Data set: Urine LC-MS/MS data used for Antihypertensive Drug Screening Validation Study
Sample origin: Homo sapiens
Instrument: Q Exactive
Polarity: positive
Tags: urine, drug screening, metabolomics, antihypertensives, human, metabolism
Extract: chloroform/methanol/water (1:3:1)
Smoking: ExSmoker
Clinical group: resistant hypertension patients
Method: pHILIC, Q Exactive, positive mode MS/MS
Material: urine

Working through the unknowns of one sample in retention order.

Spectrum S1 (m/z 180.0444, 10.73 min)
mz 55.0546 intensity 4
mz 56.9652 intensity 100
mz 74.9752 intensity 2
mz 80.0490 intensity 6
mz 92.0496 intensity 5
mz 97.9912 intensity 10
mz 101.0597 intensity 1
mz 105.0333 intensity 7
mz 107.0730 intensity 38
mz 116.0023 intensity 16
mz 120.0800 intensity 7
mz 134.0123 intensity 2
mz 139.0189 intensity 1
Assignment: Likely calcium adduct ion: CaC6H10N3O+.

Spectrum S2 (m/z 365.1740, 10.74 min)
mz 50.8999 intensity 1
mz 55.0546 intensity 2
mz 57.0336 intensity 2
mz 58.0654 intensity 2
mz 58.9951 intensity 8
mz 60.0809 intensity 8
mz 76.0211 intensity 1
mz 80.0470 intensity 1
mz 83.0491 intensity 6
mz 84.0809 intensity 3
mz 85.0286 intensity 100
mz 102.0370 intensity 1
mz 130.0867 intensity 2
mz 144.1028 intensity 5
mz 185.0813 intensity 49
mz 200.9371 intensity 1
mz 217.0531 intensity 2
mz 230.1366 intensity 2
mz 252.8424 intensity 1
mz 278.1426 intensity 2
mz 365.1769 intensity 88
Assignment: Fragments with one fitting formula: 85.0286 C4H5O2+, 83.0491 C5H7O+, 60.0809 C3H10N+. Possible markers: 85.0286 (the acylcarnitine marker).

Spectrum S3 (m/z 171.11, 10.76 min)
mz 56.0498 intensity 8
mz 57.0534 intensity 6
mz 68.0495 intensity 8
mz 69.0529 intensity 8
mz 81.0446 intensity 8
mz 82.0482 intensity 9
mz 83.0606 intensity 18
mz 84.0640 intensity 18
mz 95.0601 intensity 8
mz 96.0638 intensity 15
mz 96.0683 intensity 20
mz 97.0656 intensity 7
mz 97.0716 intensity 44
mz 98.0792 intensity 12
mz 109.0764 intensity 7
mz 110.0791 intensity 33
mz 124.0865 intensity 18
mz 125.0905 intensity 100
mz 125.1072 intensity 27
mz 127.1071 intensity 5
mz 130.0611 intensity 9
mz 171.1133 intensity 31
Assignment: Fragments with one fitting formula: 124.0865 C6H10N3+, 95.0601 C5H7N2+.

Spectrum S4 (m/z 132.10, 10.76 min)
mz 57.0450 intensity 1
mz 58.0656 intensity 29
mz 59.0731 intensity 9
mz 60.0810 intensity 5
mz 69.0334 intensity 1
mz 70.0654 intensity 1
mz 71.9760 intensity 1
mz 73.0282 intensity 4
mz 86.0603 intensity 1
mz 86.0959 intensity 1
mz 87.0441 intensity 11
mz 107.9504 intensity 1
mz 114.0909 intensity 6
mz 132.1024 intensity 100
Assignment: Fragments with one fitting formula: 114.0909 C6H12NO+, 87.0441 C4H7O2+, 73.0282 C3H5O2+, 60.0810 C3H10N+, 58.0656 C3H8N+.

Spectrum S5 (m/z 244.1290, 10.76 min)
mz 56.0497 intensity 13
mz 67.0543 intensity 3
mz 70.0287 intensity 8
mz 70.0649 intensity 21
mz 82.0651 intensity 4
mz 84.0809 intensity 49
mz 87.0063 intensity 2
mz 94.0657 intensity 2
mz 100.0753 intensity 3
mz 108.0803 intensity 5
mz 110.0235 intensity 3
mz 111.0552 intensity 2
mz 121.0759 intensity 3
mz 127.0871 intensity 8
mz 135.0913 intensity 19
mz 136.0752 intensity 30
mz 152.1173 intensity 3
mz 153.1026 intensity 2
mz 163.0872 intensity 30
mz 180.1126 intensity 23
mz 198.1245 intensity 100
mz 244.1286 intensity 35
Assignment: Fragments with one fitting formula: 135.0913 C8H11N2+, 127.0871 C6H11N2O+, 84.0809 C5H10N+, 70.0649 C4H8N+, 70.0287 C3H4NO+, 56.0497 C3H6N+. Possible markers: 84.0809 (lysine or pipecolate immonium), 70.0649 (proline immonium).

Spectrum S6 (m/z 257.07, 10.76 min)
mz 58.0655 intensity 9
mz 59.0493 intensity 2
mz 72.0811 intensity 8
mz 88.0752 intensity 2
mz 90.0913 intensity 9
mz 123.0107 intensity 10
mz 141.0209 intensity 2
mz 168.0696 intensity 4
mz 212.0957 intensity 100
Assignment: Fragments with one fitting formula: 72.0811 C4H10N+, 58.0655 C3H8N+.

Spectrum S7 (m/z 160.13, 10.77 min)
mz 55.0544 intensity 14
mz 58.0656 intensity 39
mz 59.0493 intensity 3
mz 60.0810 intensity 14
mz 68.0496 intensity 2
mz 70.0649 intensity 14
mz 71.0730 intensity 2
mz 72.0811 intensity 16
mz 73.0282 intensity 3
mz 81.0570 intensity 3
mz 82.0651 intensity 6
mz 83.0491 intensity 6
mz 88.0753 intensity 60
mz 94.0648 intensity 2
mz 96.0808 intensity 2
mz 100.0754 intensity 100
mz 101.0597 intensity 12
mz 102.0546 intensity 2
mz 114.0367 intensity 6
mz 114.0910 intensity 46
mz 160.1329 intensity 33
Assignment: Fragments with one fitting formula: 114.0910 C6H12NO+, 100.0754 C5H10NO+, 88.0753 C4H10NO+.

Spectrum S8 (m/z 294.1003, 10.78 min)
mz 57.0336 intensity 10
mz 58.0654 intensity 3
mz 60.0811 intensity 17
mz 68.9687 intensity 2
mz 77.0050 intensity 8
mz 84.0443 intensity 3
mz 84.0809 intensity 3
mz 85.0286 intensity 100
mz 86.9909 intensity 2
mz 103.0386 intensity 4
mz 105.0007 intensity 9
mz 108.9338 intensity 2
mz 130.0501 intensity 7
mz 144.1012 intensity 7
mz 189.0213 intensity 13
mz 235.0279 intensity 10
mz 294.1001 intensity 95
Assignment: Fragments with one fitting formula: 130.0501 C5H8NO3+, 85.0286 C4H5O2+, 60.0811 C3H10N+, 57.0336 C3H5O+. Possible markers: 85.0286 (the acylcarnitine marker).

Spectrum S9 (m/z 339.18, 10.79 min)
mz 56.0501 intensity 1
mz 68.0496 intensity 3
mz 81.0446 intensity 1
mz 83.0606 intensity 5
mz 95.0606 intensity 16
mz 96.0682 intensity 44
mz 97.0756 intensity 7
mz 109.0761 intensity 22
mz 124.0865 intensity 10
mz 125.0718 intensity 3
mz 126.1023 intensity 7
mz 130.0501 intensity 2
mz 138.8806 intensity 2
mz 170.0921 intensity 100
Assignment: The ion at 170.0921 would be the monomer if this is a proton-bound dimer. Fragments with one fitting formula: 170.0921 C7H12N3O2+, 126.1023 C6H12N3+, 124.0865 C6H10N3+, 109.0761 C6H9N2+, 97.0756 C5H9N2+, 95.0606 C5H7N2+, 83.0606 C4H7N2+.

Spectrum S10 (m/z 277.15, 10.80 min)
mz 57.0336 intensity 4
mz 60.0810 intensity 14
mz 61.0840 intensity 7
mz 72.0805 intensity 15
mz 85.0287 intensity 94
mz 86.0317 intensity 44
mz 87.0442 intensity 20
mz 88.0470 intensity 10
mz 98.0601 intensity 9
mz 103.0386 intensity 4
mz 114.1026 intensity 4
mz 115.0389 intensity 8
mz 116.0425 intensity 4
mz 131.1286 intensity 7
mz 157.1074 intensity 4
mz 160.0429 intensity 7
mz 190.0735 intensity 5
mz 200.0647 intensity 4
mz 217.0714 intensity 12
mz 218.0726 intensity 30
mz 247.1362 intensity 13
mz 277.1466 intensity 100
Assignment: Fragments with one fitting formula: 131.1286 C5H15N4+, 98.0601 C5H8NO+, 72.0805 C4H10N+, 60.0810 C3H10N+.

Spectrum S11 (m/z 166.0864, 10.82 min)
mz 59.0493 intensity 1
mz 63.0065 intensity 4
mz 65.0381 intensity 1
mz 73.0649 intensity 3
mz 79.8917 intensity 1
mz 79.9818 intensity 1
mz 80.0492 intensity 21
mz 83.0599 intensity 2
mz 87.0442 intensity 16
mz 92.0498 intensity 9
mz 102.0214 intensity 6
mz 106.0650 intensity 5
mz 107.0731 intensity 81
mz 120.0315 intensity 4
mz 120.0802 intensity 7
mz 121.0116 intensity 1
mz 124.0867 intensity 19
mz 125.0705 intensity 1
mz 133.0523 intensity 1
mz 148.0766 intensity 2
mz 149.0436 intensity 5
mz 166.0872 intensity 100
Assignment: Fragments with one fitting formula: 124.0867 C6H10N3+, 106.0650 C7H8N+, 92.0498 C6H6N+, 87.0442 C4H7O2+, 80.0492 C5H6N+.

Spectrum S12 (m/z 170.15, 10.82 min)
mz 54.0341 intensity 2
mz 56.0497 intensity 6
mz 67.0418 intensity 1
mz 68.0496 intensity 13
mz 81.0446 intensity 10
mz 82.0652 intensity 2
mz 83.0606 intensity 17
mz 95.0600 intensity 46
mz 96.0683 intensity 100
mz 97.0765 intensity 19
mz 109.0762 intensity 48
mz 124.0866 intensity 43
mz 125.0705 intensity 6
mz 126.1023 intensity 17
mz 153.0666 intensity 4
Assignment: Not annotated.

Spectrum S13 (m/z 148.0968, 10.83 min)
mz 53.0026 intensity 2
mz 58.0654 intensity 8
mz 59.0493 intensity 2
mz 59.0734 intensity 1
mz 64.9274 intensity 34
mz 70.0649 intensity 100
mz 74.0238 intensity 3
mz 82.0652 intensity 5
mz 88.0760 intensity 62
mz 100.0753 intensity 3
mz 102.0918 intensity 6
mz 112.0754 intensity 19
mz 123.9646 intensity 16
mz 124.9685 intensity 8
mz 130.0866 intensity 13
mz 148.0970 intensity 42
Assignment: Fragments with one fitting formula: 130.0866 C6H12NO2+, 102.0918 C5H12NO+, 88.0760 C4H10NO+, 70.0649 C4H8N+, 58.0654 C3H8N+. Possible markers: 70.0649 (proline immonium).

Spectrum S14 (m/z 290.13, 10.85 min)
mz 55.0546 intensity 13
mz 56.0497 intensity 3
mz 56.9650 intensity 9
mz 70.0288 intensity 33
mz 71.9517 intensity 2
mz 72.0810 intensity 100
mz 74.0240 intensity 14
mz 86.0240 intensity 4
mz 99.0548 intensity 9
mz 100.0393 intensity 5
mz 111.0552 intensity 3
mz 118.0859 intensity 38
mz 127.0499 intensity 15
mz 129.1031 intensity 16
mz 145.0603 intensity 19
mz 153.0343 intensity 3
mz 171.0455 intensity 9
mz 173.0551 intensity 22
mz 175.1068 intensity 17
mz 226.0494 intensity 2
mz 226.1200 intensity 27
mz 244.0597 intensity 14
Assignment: Fragments with one fitting formula: 118.0859 C5H12NO2+, 99.0548 C4H7N2O+, 74.0240 C2H4NO2+, 72.0810 C4H10N+, 70.0288 C3H4NO+, 55.0546 C4H7+.

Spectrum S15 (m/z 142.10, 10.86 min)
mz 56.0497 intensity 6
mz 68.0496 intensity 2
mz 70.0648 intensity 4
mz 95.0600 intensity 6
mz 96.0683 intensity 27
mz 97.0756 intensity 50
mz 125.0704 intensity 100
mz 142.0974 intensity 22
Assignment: No confident match or formula.
